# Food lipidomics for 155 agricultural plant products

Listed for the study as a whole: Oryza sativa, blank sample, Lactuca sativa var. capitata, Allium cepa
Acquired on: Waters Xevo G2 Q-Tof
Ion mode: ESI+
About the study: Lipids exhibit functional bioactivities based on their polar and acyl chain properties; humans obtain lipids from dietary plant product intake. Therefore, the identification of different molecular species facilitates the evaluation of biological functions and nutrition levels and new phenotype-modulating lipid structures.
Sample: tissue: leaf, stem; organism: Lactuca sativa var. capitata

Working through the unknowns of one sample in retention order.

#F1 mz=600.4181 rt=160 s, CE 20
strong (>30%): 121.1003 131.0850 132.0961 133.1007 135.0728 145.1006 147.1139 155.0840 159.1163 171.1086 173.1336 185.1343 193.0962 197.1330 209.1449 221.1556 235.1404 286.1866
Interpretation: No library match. No formula scored well. Small ions: 159.1163 C12H15+, 145.1006 C11H13+, 133.1007 C10H13+, 131.0850 C10H11+.

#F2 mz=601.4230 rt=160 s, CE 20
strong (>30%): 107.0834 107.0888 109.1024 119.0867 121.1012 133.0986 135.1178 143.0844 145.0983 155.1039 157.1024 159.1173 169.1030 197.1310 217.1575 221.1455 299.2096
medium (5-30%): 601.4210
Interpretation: Composition C40H57O4+; not identified further. This scan alone may not settle the call. Much of the strong signal is not assigned to this ion.

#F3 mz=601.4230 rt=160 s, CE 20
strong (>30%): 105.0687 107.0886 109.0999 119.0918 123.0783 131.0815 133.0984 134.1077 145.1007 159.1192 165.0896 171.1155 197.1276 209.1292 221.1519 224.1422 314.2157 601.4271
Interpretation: Composition C40H57O4+; not identified further. This scan alone may not settle the call.

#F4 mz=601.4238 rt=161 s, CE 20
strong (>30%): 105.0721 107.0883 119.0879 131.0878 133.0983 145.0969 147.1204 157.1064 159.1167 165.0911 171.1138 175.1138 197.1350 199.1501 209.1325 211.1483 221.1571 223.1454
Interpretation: Composition C40H57O4+; not identified further. Much of the strong signal is not assigned to this ion.

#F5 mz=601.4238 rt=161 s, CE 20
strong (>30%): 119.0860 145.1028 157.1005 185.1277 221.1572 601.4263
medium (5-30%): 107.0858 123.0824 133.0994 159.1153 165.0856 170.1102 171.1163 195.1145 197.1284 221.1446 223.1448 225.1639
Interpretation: Composition C40H57O4+; not identified further. Much of the strong signal is not assigned to this ion.

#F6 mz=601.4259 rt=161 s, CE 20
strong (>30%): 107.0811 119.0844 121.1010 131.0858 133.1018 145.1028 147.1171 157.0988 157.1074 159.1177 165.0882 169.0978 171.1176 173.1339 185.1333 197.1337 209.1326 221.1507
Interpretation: Composition C40H57O4+; not identified further. This scan alone may not settle the call.

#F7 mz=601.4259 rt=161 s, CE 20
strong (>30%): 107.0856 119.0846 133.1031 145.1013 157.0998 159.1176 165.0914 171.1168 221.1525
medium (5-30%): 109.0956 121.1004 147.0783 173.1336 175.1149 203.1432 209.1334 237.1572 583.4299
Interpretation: Composition C40H57O4+; not identified further.

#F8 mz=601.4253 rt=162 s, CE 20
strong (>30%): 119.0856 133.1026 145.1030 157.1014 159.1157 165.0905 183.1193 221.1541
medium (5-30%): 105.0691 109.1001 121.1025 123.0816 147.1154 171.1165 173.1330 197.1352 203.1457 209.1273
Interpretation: Composition C40H57O4+; not identified further. This scan alone may not settle the call.

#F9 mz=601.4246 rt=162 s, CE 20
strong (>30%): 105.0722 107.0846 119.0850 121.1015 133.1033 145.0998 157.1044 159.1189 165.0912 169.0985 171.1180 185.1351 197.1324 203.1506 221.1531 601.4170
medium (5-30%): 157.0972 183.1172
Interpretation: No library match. No formula scored well. Small ions: 157.0972 C7H13N2O2+, 121.1015 C9H13+, 119.0850 C9H11+.

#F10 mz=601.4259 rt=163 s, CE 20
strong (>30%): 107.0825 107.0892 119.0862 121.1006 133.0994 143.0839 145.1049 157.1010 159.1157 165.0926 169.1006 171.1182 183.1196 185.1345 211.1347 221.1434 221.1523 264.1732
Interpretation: Composition C40H57O4+; not identified further. This scan alone may not settle the call. Much of the strong signal is not assigned to this ion.

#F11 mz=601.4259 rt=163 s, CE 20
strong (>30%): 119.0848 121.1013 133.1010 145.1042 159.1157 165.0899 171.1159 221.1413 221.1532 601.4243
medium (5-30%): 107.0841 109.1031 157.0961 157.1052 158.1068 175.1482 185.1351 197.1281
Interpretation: Composition C40H57O4+; not identified further.

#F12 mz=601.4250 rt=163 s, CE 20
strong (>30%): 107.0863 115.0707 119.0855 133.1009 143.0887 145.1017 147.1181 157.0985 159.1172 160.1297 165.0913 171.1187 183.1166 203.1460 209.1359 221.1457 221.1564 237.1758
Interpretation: Composition C40H57O4+; not identified further. This scan alone may not settle the call. Much of the strong signal is not assigned to this ion.

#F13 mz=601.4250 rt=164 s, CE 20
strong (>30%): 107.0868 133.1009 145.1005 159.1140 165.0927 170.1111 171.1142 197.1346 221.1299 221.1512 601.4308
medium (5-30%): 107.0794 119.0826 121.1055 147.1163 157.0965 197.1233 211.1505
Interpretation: Composition C40H57O4+; not identified further. Much of the strong signal is not assigned to this ion.

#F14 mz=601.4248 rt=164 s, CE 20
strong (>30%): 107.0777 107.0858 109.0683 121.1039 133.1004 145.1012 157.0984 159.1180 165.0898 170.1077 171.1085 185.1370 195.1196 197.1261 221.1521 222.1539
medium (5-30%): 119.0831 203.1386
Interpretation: Composition C40H57O4+; not identified further. This scan alone may not settle the call. Much of the strong signal is not assigned to this ion.

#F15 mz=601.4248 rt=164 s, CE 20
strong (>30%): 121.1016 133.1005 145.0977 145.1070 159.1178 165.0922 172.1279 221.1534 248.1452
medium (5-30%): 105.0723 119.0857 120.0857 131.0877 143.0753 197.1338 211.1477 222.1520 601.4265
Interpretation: Ion formula probably C40H57O4+.

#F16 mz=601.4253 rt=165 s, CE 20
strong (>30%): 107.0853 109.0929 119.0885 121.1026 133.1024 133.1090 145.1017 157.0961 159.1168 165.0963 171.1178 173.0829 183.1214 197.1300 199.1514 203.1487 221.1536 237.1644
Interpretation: Composition C40H57O4+; not identified further. Much of the strong signal is not assigned to this ion.

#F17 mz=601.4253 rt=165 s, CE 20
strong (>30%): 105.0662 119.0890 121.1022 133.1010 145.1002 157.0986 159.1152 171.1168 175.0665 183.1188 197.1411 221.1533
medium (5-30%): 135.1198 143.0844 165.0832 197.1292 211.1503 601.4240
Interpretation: Composition C40H57O4+; not identified further. This scan alone may not settle the call. Much of the strong signal is not assigned to this ion.

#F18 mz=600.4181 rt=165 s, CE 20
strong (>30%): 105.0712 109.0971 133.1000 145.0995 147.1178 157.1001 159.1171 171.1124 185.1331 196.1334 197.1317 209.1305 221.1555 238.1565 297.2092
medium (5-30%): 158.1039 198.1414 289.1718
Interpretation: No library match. No formula scored well. Small ions: 159.1171 C12H15+.

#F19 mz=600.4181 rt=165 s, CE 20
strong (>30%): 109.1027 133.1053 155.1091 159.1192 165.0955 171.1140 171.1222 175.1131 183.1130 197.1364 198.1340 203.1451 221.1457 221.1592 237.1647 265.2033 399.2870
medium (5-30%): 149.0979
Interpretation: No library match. No formula scored well.

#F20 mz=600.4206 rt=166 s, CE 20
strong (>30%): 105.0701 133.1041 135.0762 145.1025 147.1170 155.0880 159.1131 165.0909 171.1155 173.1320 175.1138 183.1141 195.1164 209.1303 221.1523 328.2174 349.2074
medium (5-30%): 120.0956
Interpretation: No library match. No formula scored well. Small ions: 173.1320 C13H17+, 147.1170 C11H15+, 105.0701 C8H9+.

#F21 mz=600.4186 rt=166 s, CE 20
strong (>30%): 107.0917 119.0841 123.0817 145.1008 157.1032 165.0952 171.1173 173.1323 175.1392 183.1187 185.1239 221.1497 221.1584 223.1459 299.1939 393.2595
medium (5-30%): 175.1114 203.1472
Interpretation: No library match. No formula scored well. Small ions: 173.1323 C13H17+, 171.1173 C13H15+, 145.1008 C11H13+.

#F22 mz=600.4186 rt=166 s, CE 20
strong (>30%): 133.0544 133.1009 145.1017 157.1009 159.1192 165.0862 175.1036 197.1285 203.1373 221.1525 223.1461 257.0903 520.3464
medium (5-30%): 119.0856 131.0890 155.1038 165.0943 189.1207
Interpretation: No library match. No formula scored well. Small ions: 157.1009 C12H13+, 145.1017 C11H13+, 133.1009 C10H13+, 119.0856 C9H11+.

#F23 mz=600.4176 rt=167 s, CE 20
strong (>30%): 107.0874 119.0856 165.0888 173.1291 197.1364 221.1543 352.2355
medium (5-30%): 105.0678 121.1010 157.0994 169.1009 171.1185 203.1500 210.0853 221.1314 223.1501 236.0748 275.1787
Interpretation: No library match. No formula scored well. Small ions: 169.1009 C13H13+, 121.1010 C9H13+, 119.0856 C9H11+.

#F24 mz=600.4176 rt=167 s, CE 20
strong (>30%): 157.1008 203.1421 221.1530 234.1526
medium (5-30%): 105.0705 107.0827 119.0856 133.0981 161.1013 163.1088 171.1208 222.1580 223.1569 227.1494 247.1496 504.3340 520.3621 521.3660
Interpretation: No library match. No formula scored well. Small ions: 157.1008 C12H13+, 119.0856 C9H11+, 105.0705 C8H9+.

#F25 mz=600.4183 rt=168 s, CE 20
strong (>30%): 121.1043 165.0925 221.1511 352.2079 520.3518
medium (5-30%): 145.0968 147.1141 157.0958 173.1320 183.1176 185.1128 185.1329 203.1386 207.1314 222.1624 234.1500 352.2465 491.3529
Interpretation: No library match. No formula scored well. Small ions: 173.1320 C13H17+, 145.0968 C6H13N2O2+.
